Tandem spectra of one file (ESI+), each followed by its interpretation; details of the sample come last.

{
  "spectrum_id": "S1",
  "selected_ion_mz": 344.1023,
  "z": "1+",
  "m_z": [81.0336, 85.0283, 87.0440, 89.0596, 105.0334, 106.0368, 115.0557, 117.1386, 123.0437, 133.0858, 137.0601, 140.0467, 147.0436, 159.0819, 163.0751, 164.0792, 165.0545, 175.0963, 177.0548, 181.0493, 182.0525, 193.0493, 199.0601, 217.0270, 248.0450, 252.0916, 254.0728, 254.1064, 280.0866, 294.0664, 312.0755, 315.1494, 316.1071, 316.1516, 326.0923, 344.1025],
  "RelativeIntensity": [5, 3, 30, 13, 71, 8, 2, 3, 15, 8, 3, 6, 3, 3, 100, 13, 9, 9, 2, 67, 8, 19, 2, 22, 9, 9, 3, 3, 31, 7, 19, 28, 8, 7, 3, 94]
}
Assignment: Neutral losses: CH4O to 312.0755, CH2O2 + H2O to 280.0866. Fragments with one fitting formula: 133.0858 C6H13O3+, 123.0437 C7H7O2+, 89.0596 C4H9O2+, 87.0440 C4H7O2+, 81.0336 C5H5O+. Retention time: 1.1 min.

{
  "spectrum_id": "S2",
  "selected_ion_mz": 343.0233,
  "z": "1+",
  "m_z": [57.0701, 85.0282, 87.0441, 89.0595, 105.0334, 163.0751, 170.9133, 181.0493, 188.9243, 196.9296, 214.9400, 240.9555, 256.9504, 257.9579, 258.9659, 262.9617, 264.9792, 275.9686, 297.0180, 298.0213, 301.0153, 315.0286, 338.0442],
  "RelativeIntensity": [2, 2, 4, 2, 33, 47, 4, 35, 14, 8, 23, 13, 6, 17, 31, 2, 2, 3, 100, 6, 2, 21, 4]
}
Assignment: Likely metal adduct ion. Retention time: 1.8 min.

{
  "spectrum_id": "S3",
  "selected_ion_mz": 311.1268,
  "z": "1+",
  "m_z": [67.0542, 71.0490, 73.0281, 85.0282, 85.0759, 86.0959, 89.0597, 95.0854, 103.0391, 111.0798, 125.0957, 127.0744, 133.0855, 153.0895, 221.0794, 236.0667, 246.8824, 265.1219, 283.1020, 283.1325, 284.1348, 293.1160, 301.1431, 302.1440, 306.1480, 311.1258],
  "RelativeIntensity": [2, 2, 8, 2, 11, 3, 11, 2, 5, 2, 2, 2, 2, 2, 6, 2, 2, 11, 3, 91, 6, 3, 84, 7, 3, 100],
  "label": ["", "", "C3H5O2+", "", "", "", "", "", "C4H7O3+", "", "", "", "", "", "", "", "", "C18H17O2+ (loss of CH2O2)", "", "C18H19O3+ (loss of CO)", "", "", "", "", "", "precursor"]
}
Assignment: Tentative composition C19H19O4+. Possibly formed in the source. Retention time: 1.2 min.

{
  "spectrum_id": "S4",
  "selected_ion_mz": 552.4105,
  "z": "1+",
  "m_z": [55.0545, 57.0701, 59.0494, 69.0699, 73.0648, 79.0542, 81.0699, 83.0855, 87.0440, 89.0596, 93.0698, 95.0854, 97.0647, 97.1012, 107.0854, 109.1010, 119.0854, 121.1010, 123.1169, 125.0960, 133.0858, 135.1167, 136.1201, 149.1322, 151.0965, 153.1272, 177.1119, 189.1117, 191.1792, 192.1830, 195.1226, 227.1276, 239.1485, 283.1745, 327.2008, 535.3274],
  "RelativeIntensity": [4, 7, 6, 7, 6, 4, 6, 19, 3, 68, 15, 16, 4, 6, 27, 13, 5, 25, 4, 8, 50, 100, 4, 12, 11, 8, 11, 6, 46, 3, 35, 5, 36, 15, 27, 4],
  "label": ["C4H7+", "C4H9+", "C3H7O+", "C5H9+", "C4H9O+", "C6H7+", "C6H9+", "C6H11+", "", "C4H9O2+", "C7H9+", "C7H11+", "", "C7H13+", "C8H11+", "C8H13+", "C9H11+", "C9H13+", "C9H15+", "C8H13O+", "C6H13O3+", "C10H15+", "", "C11H17+", "C6H15O4+", "C10H17O+", "C8H17O4+", "C9H17O4+", "C14H23+", "", "C8H19O5+", "C12H19O4+", "C10H23O6+", "C12H27O7+", "C14H31O8+", ""]
}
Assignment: Tentative composition C28H58NO9+. Retention time: 5.9 min.

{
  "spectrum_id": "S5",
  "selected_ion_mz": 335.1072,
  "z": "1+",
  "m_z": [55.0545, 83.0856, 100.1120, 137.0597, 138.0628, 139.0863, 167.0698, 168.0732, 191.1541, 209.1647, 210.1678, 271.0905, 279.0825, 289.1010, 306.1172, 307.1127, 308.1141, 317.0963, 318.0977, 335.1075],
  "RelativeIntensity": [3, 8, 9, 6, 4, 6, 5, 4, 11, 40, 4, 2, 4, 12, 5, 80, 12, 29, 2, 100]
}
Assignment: Neutral losses: H2O to 317.0963, CO to 307.1127, CH2O2 to 289.1010. Fragments with one fitting formula: 139.0863 C7H11N2O+, 137.0597 C8H9O2+, 100.1120 C6H14N+, 83.0856 C6H11+. Retention time: 1.1 min.

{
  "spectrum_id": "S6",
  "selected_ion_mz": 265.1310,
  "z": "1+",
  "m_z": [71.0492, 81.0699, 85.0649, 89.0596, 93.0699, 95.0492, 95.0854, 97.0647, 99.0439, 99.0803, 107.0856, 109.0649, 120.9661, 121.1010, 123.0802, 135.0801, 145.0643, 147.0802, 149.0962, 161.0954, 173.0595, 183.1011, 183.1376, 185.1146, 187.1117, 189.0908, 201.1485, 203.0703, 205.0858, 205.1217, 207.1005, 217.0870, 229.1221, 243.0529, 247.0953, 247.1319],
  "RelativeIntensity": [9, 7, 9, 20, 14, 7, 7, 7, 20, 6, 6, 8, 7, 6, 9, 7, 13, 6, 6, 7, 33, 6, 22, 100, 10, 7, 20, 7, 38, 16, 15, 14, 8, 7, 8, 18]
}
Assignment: Fragments with one fitting formula: 161.0954 C11H13O+, 149.0962 C10H13O+, 145.0643 C10H9O+, 135.0801 C9H11O+, 123.0802 C8H11O+, 121.1010 C9H13+, 109.0649 C7H9O+, 107.0856 C8H11+, 99.0803 C6H11O+, 99.0439 C5H7O2+, 97.0647 C6H9O+, 95.0854 C7H11+, 95.0492 C6H7O+, 93.0699 C7H9+, 89.0596 C4H9O2+, 85.0649 C5H9O+, 81.0699 C6H9+, 71.0492 C4H7O+. Commonly read as 89.0596 (polyethylene glycol unit), though other structures fit. Retention time: 2.4 min.

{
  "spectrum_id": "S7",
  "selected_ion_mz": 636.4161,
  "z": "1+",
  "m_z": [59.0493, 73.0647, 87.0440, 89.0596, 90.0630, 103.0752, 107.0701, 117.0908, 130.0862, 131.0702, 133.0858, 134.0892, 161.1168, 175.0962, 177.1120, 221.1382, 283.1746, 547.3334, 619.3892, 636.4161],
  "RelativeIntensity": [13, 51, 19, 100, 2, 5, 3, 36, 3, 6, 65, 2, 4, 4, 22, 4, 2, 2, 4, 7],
  "label": ["C3H7O+", "C4H9O+", "C4H7O2+", "C4H9O2+", "", "C5H11O2+", "", "C6H13O2+", "", "C6H11O3+", "C6H13O3+", "", "C8H17O3+", "", "C8H17O4+", "C10H21O5+", "", "", "", "precursor"]
}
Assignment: [M+NH4]+ of C28H58O14; best candidate, uncertain: CCOCCOCCOCCOCCOCCOCCOCCOCCOCCOCCOCCOCCOCCO. Class: Organooxygen compounds. Retention time: 3.8 min.
Structure candidates for C28H58O14 [M+NH4]+, most likely first: CCOCCOCCOCCOCCOCCOCCOCCOCCOCCOCCOCCOCCOCCO, p=0.67; something else, p=0.33

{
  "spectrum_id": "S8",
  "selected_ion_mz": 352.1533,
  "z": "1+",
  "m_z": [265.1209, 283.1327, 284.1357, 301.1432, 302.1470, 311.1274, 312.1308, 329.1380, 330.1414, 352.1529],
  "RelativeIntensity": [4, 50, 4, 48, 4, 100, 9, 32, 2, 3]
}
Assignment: Candidate ion formulas, none certain: C13H26N3O6S+ (74% of fragment height); C21H22NO4+ (59% of fragment height). The first would be C13H25N3O6S as [M+H]+. Under C13H26N3O6S+: fragment formulas: 311.1274 C11H23N2O6S+, 283.1327 C10H23N2O5S+, 265.1209 C10H21N2O4S+. Retention time: 1.2 min.

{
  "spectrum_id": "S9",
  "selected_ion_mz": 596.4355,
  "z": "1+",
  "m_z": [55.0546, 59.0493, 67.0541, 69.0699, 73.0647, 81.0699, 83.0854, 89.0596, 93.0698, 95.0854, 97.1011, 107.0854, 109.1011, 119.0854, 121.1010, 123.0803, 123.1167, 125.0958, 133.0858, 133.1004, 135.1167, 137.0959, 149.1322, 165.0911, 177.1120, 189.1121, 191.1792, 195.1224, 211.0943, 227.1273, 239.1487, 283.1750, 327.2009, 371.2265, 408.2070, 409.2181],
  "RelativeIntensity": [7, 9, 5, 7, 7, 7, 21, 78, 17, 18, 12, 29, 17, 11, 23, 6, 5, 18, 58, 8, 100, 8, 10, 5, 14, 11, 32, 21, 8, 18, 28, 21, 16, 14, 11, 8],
  "label": ["C4H7+", "C3H7O+", "C5H7+", "C5H9+", "C4H9O+", "C6H9+", "C6H11+", "C4H9O2+", "C7H9+", "C7H11+", "C7H13+", "C8H11+", "C8H13+", "C9H11+", "C9H13+", "C8H11O+", "C9H15+", "C8H13O+", "C6H13O3+", "C10H13+", "C10H15+", "C9H13O+", "C11H17+", "C10H13O2+", "C8H17O4+", "C9H17O4+", "C14H23+", "C8H19O5+", "", "C12H19O4+", "C10H23O6+", "C12H27O7+", "C14H31O8+", "C16H35O9+", "", ""]
}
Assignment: Tentative composition C30H62NO10+. Retention time: 5.9 min.

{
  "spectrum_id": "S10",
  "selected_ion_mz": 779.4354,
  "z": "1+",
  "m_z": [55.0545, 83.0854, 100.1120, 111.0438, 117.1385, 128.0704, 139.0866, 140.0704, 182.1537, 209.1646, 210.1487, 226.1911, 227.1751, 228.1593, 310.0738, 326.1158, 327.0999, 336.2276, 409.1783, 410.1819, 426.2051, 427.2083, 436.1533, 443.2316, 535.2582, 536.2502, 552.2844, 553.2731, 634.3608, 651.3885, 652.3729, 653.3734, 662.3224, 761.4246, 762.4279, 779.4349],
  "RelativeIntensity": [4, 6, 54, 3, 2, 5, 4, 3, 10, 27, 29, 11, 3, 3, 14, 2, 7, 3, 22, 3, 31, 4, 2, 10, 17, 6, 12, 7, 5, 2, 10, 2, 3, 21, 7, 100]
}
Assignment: Neutral losses: H2O to 761.4246. Fragments with one fitting formula: 140.0704 C7H10NO2+, 139.0866 C7H11N2O+, 128.0704 C6H10NO2+, 100.1120 C6H14N+, 83.0854 C6H11+, 55.0545 C4H7+. Retention time: 3.5 min.

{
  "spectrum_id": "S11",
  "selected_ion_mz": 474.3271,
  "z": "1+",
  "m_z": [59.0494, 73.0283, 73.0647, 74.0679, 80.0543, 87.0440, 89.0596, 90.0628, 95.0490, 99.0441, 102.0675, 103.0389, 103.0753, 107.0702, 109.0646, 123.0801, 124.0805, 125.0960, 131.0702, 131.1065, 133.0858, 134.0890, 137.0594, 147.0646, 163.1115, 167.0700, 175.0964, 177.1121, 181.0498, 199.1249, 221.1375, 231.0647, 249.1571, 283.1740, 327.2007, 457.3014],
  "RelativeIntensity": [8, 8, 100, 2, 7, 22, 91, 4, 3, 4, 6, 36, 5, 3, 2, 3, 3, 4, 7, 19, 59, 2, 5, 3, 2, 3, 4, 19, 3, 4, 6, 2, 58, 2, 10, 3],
  "label": ["C3H7O+", "C3H5O2+", "C4H9O+", "", "", "C4H7O2+", "C4H9O2+", "", "", "C5H7O2+", "", "C4H7O3+", "C5H11O2+", "", "", "", "", "", "C6H11O3+", "C7H15O2+", "C6H13O3+", "", "C8H9O2+", "", "", "", "", "C8H17O4+", "", "", "C10H21O5+", "", "", "", "C14H31O8+ (loss of C7H17NO2)", ""]
}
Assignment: Tentative composition C21H48NO10+. Class: Organooxygen compounds. Retention time: 3.8 min.

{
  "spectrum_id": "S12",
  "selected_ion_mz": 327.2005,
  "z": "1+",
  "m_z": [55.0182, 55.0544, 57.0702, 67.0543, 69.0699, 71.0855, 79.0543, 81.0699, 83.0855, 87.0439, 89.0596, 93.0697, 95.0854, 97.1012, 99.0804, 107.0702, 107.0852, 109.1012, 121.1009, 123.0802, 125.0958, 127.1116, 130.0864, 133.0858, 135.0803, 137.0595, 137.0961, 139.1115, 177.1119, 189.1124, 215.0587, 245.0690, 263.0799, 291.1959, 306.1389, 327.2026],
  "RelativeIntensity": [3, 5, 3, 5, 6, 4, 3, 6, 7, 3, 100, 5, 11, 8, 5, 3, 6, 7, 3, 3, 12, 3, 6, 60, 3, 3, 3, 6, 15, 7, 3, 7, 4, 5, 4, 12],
  "label": ["", "C4H7+", "", "C5H7+", "C5H9+", "C5H11+", "", "C6H9+", "C6H11+", "", "C4H9O2+", "C7H9+", "C7H11+", "C7H13+", "C6H11O+", "", "C8H11+", "C8H13+", "", "", "C8H13O+", "", "", "C6H13O3+ (loss of C8H18O5)", "", "", "", "C9H15O+ (loss of C5H16O7)", "C8H17O4+ (loss of C6H14O4)", "", "", "", "", "", "", "precursor"]
}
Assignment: [M+H]+ of C14H30O8; best candidate, uncertain: heptaethylene glycol, OCCOCCOCCOCCOCCOCCOCCO. Class: Organooxygen compounds. Retention time: 5.9 min.
Structure candidates for C14H30O8 [M+H]+, most likely first: heptaethylene glycol, OCCOCCOCCOCCOCCOCCOCCO, p=0.58; something else, p=0.42

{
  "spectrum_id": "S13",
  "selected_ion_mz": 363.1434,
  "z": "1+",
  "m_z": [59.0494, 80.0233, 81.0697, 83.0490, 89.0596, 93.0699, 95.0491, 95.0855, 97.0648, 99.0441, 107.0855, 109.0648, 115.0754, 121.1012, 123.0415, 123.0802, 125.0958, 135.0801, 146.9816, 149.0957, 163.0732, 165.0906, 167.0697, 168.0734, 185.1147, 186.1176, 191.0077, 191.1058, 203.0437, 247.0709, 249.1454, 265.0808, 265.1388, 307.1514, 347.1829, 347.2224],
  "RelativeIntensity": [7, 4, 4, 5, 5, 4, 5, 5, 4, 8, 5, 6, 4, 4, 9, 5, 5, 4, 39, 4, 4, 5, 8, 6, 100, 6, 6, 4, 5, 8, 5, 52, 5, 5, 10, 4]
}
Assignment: The ion is C19H23O7+. This scan alone may not settle the call. Some main peaks are unassigned, so the spectrum may be mixed. Retention time: 4.2 min.

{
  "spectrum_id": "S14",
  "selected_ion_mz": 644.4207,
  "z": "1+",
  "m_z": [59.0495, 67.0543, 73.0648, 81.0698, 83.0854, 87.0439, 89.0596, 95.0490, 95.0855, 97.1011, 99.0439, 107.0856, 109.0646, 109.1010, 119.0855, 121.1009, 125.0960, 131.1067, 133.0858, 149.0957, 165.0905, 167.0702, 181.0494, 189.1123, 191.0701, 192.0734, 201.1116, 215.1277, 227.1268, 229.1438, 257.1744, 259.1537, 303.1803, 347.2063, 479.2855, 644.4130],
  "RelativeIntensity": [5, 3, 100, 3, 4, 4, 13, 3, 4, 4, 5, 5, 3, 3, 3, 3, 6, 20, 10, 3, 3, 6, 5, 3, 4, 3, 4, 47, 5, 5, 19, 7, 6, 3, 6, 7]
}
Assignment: Candidate ion formulas, none certain: C30H62NO13+ (93% of fragment height). The first would be C30H58O13 as [M+NH4]+. Under C30H62NO13+: peaks explained: 303.1803 C15H27O6+, 259.1537 C13H23O5+, 257.1744 C14H25O4+, 229.1438 C12H21O4+, 227.1268 C12H19O4+, 215.1277 C11H19O4+, 191.0701 C11H11O3+, 181.0494 C9H9O4+, 167.0702 C9H11O3+, 133.0858 C6H13O3+, 131.1067 C7H15O2+, 125.0960 C8H13O+, 107.0856 C8H11+, 99.0439 C5H7O2+, 89.0596 C4H9O2+, 87.0439 C4H7O2+, 73.0648 C4H9O+, 59.0495 C3H7O+. Retention time: 5.1 min.

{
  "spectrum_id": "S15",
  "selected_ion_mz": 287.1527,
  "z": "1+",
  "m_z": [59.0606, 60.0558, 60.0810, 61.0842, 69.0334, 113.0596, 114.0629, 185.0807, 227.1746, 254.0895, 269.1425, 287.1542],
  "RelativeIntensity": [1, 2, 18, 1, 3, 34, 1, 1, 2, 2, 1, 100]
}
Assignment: Fragments with one fitting formula: 113.0596 C6H9O2+, 69.0334 C4H5O+, 60.0810 C3H10N+. Retention time: 1.2 min.

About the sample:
Source given for the study: built environment
Mass spectrometer: Q Exactive
Preparation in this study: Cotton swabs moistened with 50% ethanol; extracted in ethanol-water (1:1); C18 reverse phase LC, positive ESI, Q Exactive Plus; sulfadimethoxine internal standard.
Setting: office building
Extract: 50% ethanol
Surface location: floor_addIfOfficeOrLab
Method: C18 positive ESI Q Exactive Plus
Material: cloth surface swab
Data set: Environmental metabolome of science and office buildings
